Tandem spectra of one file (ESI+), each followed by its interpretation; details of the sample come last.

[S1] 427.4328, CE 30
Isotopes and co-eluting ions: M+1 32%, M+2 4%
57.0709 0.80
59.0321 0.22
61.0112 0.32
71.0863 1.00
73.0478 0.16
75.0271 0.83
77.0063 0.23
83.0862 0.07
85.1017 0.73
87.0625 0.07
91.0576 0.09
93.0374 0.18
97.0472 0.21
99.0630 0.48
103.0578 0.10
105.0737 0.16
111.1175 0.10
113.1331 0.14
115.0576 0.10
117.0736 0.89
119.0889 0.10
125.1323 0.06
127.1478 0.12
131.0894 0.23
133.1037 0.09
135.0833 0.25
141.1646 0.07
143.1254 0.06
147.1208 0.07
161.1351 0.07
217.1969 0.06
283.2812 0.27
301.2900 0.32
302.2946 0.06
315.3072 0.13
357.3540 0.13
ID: Small ions: 141.1646 C10H21+, 113.1331 C8H17+, 111.1175 C8H15+, 85.1017 C6H13+, 83.0862 C6H11+, 71.0863 C5H11+. No confident formula. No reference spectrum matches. Eluted at 29.1 min.

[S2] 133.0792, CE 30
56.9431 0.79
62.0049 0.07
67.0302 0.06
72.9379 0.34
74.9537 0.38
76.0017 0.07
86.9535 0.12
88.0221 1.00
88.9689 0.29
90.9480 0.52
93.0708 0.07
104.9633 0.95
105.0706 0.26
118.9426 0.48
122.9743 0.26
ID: Neutral losses: C2H7N to 88.0221. Tentative composition C5H13N2S+. Some main peaks are unassigned, so the spectrum may be mixed. The spectrum may be mixed. Eluted at 29.1 min.

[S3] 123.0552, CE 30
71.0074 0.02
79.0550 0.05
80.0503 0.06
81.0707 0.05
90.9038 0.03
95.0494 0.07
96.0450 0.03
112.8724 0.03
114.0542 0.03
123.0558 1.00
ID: Neutral losses: HCN to 96.0450, HNCO to 80.0503. Main product ions: 96.0450 C5H6NO+, 80.0503 C5H6N+. Ion formula C6H7N2O+; adduct and structure open. Eluted at 29.1 min.

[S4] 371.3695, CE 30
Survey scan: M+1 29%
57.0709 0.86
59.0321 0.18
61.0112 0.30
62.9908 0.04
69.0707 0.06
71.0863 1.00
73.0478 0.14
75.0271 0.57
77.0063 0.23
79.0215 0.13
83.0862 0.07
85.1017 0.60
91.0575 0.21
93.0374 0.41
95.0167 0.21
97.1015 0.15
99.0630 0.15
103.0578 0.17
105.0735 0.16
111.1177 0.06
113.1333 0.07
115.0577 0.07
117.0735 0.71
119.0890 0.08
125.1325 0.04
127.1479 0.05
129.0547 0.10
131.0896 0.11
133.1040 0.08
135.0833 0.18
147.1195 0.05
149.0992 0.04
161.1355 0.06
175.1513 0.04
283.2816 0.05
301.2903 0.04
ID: Small ions: 129.0547 C6H9O3+, 113.1333 C8H17+, 111.1177 C8H15+, 97.1015 C7H13+, 85.1017 C6H13+, 83.0862 C6H11+, 71.0863 C5H11+. No confident formula. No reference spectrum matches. Eluted at 29.1 min.

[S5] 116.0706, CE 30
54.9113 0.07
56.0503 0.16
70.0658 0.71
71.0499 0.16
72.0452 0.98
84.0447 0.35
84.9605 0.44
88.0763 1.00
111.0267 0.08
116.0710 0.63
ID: Neutral losses: CO to 88.0763, CH4O to 84.0447, CH3NO to 71.0499, CH2O2 to 70.0658. Fragment formulas: 88.0763 C4H10NO+, 72.0452 C3H6NO+. C5H10NO2+; most likely C5H9NO2 as [M+H]+. No structure assigned. Eluted at 29.1 min.

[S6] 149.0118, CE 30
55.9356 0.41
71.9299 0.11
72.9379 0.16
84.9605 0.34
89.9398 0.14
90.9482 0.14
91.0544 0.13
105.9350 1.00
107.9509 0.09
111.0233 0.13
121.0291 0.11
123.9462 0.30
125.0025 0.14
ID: Likely inorganic or metal-containing ion. Eluted at 29.1 min.

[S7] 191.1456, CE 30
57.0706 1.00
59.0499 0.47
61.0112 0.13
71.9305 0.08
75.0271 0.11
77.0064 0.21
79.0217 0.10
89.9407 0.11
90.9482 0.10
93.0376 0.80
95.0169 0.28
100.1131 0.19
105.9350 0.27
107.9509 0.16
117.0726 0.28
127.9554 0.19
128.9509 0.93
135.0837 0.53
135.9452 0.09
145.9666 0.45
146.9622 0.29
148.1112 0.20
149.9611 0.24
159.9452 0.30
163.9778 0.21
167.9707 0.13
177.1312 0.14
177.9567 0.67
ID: Neutral losses: C4H8 to 135.0837. Small ions: 57.0706 C4H9+. No confident formula. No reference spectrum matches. Eluted at 29.1 min.

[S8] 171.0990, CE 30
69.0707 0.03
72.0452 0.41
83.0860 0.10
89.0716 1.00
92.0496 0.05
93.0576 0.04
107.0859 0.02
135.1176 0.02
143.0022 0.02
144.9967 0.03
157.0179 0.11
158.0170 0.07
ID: Tentative composition C12H12N+. The selected precursor is its M+1 isotope peak. Eluted at 29.1 min.

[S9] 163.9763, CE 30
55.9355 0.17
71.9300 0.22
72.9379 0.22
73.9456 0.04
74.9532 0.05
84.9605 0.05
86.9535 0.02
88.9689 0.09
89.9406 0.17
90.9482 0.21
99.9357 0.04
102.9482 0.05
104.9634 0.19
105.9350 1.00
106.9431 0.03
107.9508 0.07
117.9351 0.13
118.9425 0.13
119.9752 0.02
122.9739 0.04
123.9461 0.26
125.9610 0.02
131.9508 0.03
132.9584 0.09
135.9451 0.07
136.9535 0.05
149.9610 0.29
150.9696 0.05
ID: Likely inorganic or metal-containing ion. Eluted at 29.1 min.

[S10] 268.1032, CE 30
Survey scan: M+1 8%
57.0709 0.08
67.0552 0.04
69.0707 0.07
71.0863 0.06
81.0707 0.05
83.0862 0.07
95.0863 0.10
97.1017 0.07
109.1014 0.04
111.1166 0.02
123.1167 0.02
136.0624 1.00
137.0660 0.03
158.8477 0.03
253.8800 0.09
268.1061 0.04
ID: Neutral losses: C5H8O4 to 136.0624. Peaks explained: 136.0624 C5H6N5+, 95.0863 C7H11+. [M+H]+ of C10H13N5O4; best candidate, uncertain: Adenosine, Nc1ncnc2c1ncn2C1OC(CO)C(O)C1O. Likely class: Purine nucleosides. Eluted at 29.2 min.
Structure candidates for C10H13N5O4 [M+H]+, most likely first: Adenosine, Nc1ncnc2c1ncn2C1OC(CO)C(O)C1O, p=0.54; something else, p=0.46

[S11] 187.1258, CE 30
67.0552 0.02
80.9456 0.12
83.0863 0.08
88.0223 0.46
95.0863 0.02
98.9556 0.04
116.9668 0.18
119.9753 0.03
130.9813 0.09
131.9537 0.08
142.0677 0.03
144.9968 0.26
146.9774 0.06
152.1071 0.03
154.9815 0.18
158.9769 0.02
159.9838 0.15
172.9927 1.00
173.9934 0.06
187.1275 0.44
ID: Main product ions: 88.0223 C3H6NS+, 83.0863 C6H11+. C9H19N2S+; most likely C9H18N2S as [M+H]+. No structure assigned. Some main peaks are unassigned, so the spectrum may be mixed. The spectrum may be mixed. Eluted at 29.2 min.

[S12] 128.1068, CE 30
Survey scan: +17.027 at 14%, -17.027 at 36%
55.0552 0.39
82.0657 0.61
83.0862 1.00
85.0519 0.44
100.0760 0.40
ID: Neutral losses: C2H4 to 100.0760, CH3NO to 83.0862, C2H6O to 82.0657. Fragments: 100.0760 C5H10NO+, 83.0862 C6H11+, 82.0657 C5H8N+, 55.0552 C4H7+. C7H14NO+; most likely C7H13NO as [M+H]+. No structure assigned. Eluted at 29.2 min.
Structure candidates for C7H13NO [M+H]+, most likely first: N-Cyclohexylformamide, O=CNC1CCCCC1, p=0.41; Cyclohexanecarboxamide, NC(=O)C1CCCCC1, p=0.09; 3-ethyl-3-methylpyrrolidin-2-one, CCC1(C)CCNC1=O, p=0.05; something else, p=0.45

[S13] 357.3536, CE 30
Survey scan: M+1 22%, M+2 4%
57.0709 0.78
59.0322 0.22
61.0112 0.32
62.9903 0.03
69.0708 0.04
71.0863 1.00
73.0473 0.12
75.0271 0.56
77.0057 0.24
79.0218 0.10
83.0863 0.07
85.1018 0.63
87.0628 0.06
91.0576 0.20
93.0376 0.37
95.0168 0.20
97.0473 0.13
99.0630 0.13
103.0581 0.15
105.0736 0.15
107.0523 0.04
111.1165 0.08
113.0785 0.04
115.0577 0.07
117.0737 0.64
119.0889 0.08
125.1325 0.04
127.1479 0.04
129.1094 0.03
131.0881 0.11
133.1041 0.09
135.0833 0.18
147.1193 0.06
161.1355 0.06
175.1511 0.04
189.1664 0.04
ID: Small ions: 85.1018 C6H13+, 83.0863 C6H11+. No confident formula. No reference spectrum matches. Eluted at 29.2 min.

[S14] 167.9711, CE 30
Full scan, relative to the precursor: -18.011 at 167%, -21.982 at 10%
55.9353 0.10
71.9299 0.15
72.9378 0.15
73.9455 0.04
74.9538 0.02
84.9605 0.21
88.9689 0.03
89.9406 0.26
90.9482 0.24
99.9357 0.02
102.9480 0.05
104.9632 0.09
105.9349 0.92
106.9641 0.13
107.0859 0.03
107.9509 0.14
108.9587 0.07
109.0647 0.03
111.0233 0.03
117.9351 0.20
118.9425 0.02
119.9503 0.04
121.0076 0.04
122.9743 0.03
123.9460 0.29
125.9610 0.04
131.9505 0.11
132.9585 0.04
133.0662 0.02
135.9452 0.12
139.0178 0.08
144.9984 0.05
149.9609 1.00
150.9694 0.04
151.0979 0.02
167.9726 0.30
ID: Likely inorganic or metal-containing ion. Eluted at 29.2 min.

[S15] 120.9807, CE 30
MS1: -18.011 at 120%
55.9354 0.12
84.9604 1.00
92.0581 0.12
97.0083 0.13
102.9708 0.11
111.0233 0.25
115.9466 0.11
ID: Likely calcium adduct ion: CaC2H4NONa+. A better scan would help confirm this. Eluted at 29.2 min.

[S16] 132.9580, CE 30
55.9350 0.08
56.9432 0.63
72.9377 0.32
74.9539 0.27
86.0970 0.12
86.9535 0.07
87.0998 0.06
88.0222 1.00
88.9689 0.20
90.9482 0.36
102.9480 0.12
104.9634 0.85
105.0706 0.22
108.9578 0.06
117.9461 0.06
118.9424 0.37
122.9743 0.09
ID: Likely inorganic or metal-containing ion. The spectrum may be mixed. Eluted at 29.2 min.

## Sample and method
Organism or sample type: Homo sapiens
Instrument: Agilent 6545 QTOF
Run details: extract: 80% methanol; material: breast cancer cells; genotype: KDM2B knockdown (shKDM2B); strain: MDA-MB-231; chromatography: Reversed phase; Agilent InfityLab Poroshell 120 SB-C18 (100 x 2.1mm, 2.7um)
Project: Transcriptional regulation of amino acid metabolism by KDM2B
